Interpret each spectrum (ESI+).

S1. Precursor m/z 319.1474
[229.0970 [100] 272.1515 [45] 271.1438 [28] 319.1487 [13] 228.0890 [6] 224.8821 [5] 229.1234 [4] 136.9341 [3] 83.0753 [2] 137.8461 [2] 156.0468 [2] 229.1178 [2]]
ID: Precursor loses CH4S to 271.1438. Candidate ion formulas, none certain: C17H23N2O2S+ (67% of fragment height). The first would be C17H22N2O2S as [M+H]+. If C17H23N2O2S+: peaks explained: 271.1438 C16H19N2O2+, 229.0970 C13H13N2O2+. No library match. Elutes at 4.3 min.

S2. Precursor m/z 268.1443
[268.1445 [100][C16H18N3O+ precursor] 226.0986 [25][C13H12N3O+ (loss of C3H6)] 225.0895 [16][C13H11N3O+•] 151.0949 [11] 150.0907 [10][C9H12NO+] 250.1779 [9] 198.1023 [7][C12H12N3+ (loss of C4H6O)] 224.8829 [6] 240.1500 [6][C15H18N3+ (loss of CO)] 157.0757 [6][C10H9N2+] 232.7703 [5] 104.0066 [4] 57.0707 [4][C4H9+] 86.9702 [4]]
ID: Best ion formula, uncertain: C16H18N3O+. Estimated probability 0.58. Elutes at 4.4 min.

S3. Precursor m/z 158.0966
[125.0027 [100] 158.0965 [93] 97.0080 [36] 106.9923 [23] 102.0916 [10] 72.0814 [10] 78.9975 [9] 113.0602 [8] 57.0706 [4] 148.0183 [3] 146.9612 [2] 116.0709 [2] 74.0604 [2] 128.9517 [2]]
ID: Best ion formula, uncertain: C11H12N+. Possibly formed in the source. Some main peaks are unassigned, so the spectrum may be mixed. Elutes at 4.4 min.

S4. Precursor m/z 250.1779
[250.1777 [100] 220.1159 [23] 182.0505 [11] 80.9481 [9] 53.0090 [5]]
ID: Ion formula C13H25NNaO2+; adduct and structure open. Another ion of the same compound would help confirm this. Elutes at 4.4 min.

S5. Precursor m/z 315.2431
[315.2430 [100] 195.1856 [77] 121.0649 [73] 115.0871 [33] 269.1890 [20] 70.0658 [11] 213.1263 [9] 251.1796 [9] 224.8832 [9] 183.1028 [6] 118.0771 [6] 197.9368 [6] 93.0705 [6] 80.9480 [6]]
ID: Candidate ion formulas, none certain: C20H31N2O+ (52% of fragment height). The first would be C20H30N2O as [M+H]+. If C20H31N2O+: main product ions: 251.1796 C19H23+, 195.1856 C12H23N2+, 121.0649 C8H9O+, 115.0871 C5H11N2O+, 93.0705 C7H9+, 70.0658 C4H8N+. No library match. Elutes at 4.4 min.

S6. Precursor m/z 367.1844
[200.1071 [100][C13H14NO+] 105.0703 [82][C8H9+] 198.0909 [28][C13H12NO+] 246.0947 [11][C14H16NOS+] 172.1125 [9][C12H14N+] 224.8775 [5] 367.1839 [4][C22H27N2OS+ precursor] 54.9042 [4] 343.3632 [3] 80.9482 [3] 224.9019 [3]]
ID: Best ion formula, uncertain: C22H27N2OS+. Estimated probability 0.58. Elutes at 4.5 min.

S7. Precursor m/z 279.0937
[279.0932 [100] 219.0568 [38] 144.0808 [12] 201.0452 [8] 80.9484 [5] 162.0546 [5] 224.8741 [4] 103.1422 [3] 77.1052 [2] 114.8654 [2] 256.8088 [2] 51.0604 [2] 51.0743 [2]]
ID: Best ion formula, uncertain: C18H16OP+. Elutes at 4.5 min.

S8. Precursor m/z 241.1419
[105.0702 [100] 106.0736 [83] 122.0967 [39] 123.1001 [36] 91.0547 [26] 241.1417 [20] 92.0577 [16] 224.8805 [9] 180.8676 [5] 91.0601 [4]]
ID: [M+H]+ of C16H17NO; best candidate, uncertain: 2-phenyl-N-(2-phenylethyl)acetamide, O=C(Cc1ccccc1)NCCc1ccccc1. Class: Benzene and substituted derivatives. The selected precursor is its M+1 isotope peak. Estimated probability 0.67. Elutes at 4.5 min.

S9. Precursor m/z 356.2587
[219.1745 [100][C15H23O+] 220.1379 [20] 121.0646 [13][C8H9O+] 179.1112 [7] 258.3231 [7] 98.0417 [5] 351.2898 [5] 141.8965 [5]]
ID: Best ion formula, uncertain: C23H34NO2+. A better scan would help confirm this. Estimated probability 0.83. Elutes at 4.5 min.

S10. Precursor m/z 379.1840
[105.0702 [100][C8H9+] 379.1836 [44][C23H27N2OS+ precursor] 227.1177 [18][C14H15N2O+] 217.0971 [9] 173.1074 [5][C11H13N2+] 275.1213 [5][C15H19N2OS+] 79.0548 [2] 103.0545 [2] 331.1804 [1]]
ID: Ion C23H27N2OS+, likely [M+H]+ of C23H26N2OS; structure open. Estimated probability 0.75. Elutes at 4.6 min.

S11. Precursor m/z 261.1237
[136.0758 [100][C8H10NO+] 70.0658 [75][C4H8N+] 233.1070 [44] 107.0495 [32][C7H7O+] 98.0605 [19][C5H8NO+] 155.0813 [15][C7H11N2O2+] 113.0710 [9][C5H9N2O+] 243.0916 [9] 154.0732 [8] 233.1299 [7] 232.0997 [6] 224.8347 [6] 120.0811 [5][C8H10N+] 204.8543 [5]]
ID: Tentatively cyclo(tyrosyl-prolyl), O=C1NC(Cc2ccc(O)cc2)C(=O)N2CCCC12 or a related isomer (C14H16N2O3, [M+H]+). Class: Carboxylic acids and derivatives. Estimated probability 0.67. Elutes at 4.6 min.
Structure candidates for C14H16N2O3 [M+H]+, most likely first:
- cyclo(tyrosyl-prolyl), O=C1NC(Cc2ccc(O)cc2)C(=O)N2CCCC12: 67%
- something else: 33%

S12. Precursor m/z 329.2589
[329.2591 [100][C21H33N2O+ precursor] 209.2011 [84][C13H25N2+] 121.0650 [82][C8H9O+] 230.0959 [8] 222.9998 [7] 223.0216 [7] 93.0703 [5][C7H9+] 270.1608 [4]]
ID: Ion C21H33N2O+, likely [M+H]+ of C21H32N2O; structure open. Estimated probability 0.86. Elutes at 4.8 min.

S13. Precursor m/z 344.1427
[299.1212 [100][C17H19N2OS+ (loss of CH3NO)] 204.0477 [64][C11H10NOS+] 232.0425 [36][C12H10NO2S+] 219.9201 [19] 281.1069 [6] 191.2300 [4] 99.0484 [4]]
ID: Best ion formula, uncertain: C18H22N3O2S+. Estimated probability 0.52. Elutes at 4.8 min.

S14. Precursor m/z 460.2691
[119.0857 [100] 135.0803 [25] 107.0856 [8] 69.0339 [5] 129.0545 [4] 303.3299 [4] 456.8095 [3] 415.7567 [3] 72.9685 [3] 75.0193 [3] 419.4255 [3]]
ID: Candidate ion formulas, none certain: C26H38NO6+ (67% of fragment height). If C26H38NO6+: fragments: 135.0803 C9H11O+, 129.0545 C6H9O3+, 119.0857 C9H11+, 107.0856 C8H11+, 69.0339 C4H5O+. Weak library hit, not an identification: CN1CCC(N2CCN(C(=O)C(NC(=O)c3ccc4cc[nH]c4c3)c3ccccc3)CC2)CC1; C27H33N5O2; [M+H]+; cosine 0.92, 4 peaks. Elutes at 5.3 min.

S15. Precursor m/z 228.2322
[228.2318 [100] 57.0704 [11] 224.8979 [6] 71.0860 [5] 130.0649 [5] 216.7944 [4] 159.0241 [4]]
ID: Ion formula C14H30NO+; adduct and structure open. Elutes at 5.3 min.

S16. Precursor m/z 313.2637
[313.2636 [100][C21H33N2+ precursor] 105.0701 [43][C8H9+] 86.0969 [22][C5H12N+] 218.0896 [16] 147.1170 [6][C11H15+] 296.2961 [6] 169.1012 [5][C13H13+] 267.2118 [5][C20H27+ (loss of CH6N2)] 95.0857 [4][C7H11+] 209.2014 [3][C13H25N2+] 225.1638 [3][C17H21+ (loss of C4H12N2)] 69.0703 [3][C5H9+] 211.1481 [3][C16H19+] 303.3230 [3]]
ID: Best ion formula, uncertain: C21H33N2+. Estimated probability 0.76. Elutes at 5.4 min.

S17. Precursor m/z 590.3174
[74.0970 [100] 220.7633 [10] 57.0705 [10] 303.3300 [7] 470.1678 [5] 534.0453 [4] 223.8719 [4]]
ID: Low-mass fragments fit 74.0970 C4H12N+, 57.0705 C4H9+. Candidate ion formulas, none certain: C28H48NO12+ (52% of fragment height). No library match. Elutes at 5.4 min.

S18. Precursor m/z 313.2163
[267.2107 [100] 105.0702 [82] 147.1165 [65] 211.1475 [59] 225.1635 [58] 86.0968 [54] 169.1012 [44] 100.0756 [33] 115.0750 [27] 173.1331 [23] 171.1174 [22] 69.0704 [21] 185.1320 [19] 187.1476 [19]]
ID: Precursor loses CH2O2 to 267.2107. Low-mass fragments fit 173.1331 C13H17+, 171.1174 C13H15+, 169.1012 C13H13+, 147.1165 C11H15+, 105.0702 C8H9+, 100.0756 C5H10NO+, 86.0968 C5H12N+, 69.0704 C5H9+. Possible markers: 86.0968 (leucine or isoleucine immonium). Formula: undetermined. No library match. Elutes at 5.4 min.

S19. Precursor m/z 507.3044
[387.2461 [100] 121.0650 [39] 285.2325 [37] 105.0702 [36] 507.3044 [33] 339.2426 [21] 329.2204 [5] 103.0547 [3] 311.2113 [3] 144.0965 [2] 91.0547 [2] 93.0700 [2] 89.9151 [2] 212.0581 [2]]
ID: Low-mass fragments fit 121.0650 C8H9O+, 105.0702 C8H9+. Formula: undetermined. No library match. Elutes at 5.5 min.

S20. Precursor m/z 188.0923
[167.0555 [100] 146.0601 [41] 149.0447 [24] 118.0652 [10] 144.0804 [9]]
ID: Likely siloxane background ion. Estimated probability 0.95. Elutes at 5.5 min.

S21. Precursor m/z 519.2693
[195.0029 [100][C3H9NaO6P+] 325.2734 [34][C20H37O3+] 221.0085 [17] 176.9923 [13][C3H7NaO5P+] 83.0861 [11][C6H11+] 81.0704 [9][C6H9+] 69.0705 [8][C5H9+] 95.0858 [7][C7H11+] 67.0548 [6][C5H7+] 93.0706 [6][C7H9+] 97.1018 [6][C7H13+] 55.0550 [6][C4H7+] 87.0726 [5] 327.2878 [5]]
ID: Ion C23H45NaO9P+, likely [M+Na]+ of C23H45O9P; structure open. Class: Glycerophospholipids. Estimated probability 0.94. Elutes at 5.5 min.

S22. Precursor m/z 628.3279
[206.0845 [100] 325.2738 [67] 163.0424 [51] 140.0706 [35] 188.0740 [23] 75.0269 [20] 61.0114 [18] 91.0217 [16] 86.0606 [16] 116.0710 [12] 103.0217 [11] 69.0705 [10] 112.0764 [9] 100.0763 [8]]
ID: Low-mass fragments fit 140.0706 C7H10NO2+, 116.0710 C5H10NO2+, 112.0764 C6H10NO+, 100.0763 C5H10NO+, 86.0606 C4H8NO+, 69.0705 C5H9+. Formula: undetermined. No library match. Elutes at 5.6 min.

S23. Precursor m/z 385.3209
[385.3216 [100][C25H41N2O+ precursor] 265.2635 [73][C17H33N2+] 121.0650 [57][C8H9O+] 188.0708 [6] 84.0811 [6][C5H10N+] 93.0703 [4][C7H9+] 265.2962 [3]]
ID: Best ion formula, uncertain: C25H41N2O+. Estimated probability 0.71. Elutes at 5.6 min.

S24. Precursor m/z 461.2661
[155.0104 [100][C3H8O5P+] 137.0000 [87][C3H6O4P+] 98.9846 [47][H4O4P+] 57.0342 [31][C3H5O+] 95.0858 [27][C7H11+] 325.2719 [27] 69.0706 [24][C5H9+] 83.0861 [21][C6H11+] 81.0705 [17][C6H9+] 461.2641 [17][C23H42O7P+ precursor] 67.0550 [15][C5H7+] 109.1012 [13][C8H13+] 97.1016 [12][C7H13+] 55.0551 [12][C4H7+]]
ID: Best ion formula, uncertain: C23H42O7P+. Another ion of the same compound would help confirm this. Estimated probability 0.75. Elutes at 5.6 min.

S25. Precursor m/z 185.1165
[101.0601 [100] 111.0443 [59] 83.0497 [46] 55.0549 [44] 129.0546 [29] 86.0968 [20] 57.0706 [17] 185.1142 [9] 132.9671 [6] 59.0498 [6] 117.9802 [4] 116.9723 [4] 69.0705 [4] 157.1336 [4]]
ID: Precursor loses C4H8 to 129.0546. Low-mass fragments fit 129.0546 C6H9O3+, 111.0443 C6H7O2+, 101.0601 C5H9O2+, 83.0497 C5H7O+. Formula: undetermined. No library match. Elutes at 5.8 min.

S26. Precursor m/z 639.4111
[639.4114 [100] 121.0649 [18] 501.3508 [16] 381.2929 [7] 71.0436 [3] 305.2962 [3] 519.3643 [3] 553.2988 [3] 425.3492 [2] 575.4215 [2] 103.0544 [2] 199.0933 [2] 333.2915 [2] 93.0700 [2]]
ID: Low-mass fragments fit 121.0649 C8H9O+, 103.0544 C8H7+, 93.0700 C7H9+. Formula: undetermined. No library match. Elutes at 5.8 min.

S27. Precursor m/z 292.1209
[70.0406 [100] 125.0153 [25][C7H6Cl+] 220.1869 [10] 292.1204 [9][C15H19ClN3O+ precursor] 57.0454 [2] 83.0843 [2]]
ID: [M+H]+ of C15H18ClN3O; best candidate, uncertain: Uniconazole, CC(C)(C)C(O)C(=Cc1ccc(Cl)cc1)n1cncn1. Estimated probability 0.66. Elutes at 6.0 min.
Structure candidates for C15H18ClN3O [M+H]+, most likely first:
- Uniconazole, CC(C)(C)C(O)C(=Cc1ccc(Cl)cc1)n1cncn1: 66%
- something else: 34%

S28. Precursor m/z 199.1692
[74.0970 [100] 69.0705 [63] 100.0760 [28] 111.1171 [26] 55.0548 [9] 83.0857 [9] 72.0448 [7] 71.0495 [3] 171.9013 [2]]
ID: Ion formula C12H23O2+; adduct and structure open. Some main peaks are unassigned, so the spectrum may be mixed. Elutes at 6.0 min.

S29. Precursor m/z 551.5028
[57.0706 [100][C4H9+] 95.0859 [91][C7H11+] 81.0704 [74][C6H9+] 71.0861 [65][C5H11+] 109.1015 [48][C8H13+] 69.0704 [43][C5H9+] 551.5015 [40][C35H67O4+ precursor] 85.1016 [38][C6H13+] 83.0861 [37][C6H11+] 67.0549 [33][C5H7+] 97.1014 [32][C7H13+] 123.1166 [23][C9H15+] 55.0548 [17][C4H7+] 111.1167 [14][C8H15+]]
ID: Best ion formula, uncertain: C35H67O4+. Elutes at 6.0 min.

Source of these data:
Source: Escherichia coli
Mass spectrometer: Q Exactive HF
Preparation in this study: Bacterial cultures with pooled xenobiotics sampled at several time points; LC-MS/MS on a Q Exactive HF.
Study design: Bacillus subtilis and Escherichia coli cultures were exposed to a pool of four xenobiotics (sulfamethoxazole, sulfadimethoxine, cyproconazole, asulam) to look for biotransformation products. Samples were taken over a time course, with a control run at each time point.
Sample: method: Q Exactive HF; time: time point 9
Title: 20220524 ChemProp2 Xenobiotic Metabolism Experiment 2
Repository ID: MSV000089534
